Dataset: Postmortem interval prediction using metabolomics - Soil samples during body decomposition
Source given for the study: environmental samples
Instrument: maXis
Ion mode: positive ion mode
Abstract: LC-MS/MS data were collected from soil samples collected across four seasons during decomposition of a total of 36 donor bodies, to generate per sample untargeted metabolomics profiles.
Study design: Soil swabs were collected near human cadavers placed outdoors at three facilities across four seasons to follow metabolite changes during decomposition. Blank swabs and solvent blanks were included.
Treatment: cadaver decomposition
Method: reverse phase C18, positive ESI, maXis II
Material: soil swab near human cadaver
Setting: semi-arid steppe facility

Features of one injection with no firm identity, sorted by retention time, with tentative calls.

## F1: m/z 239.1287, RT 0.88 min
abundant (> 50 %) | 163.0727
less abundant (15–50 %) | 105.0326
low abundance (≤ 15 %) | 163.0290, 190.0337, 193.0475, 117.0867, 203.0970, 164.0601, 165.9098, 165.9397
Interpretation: Composition C13H19O4+; not identified further. A better scan would help confirm this. Much of the strong signal is not assigned to this ion.

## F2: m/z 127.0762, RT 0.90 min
abundant (> 50 %) | 127.0748 [precursor]
less abundant (15–50 %) | 101.0598 [C5H9O2+], 108.0989
Interpretation: Composition C7H11O2+; not identified further. A better scan would help confirm this. (p = 0.93).
Structure candidates for C7H10O2 [M+H]+, most likely first: C=CC1(C)CCC(=O)O1: 0.14; not listed: 0.86

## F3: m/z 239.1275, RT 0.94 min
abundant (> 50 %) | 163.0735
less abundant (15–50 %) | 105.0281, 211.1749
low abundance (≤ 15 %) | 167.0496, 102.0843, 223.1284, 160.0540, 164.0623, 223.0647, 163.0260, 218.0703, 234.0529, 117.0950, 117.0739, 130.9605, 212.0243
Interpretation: Composition C13H19O4+; not identified further. A better scan would help confirm this.
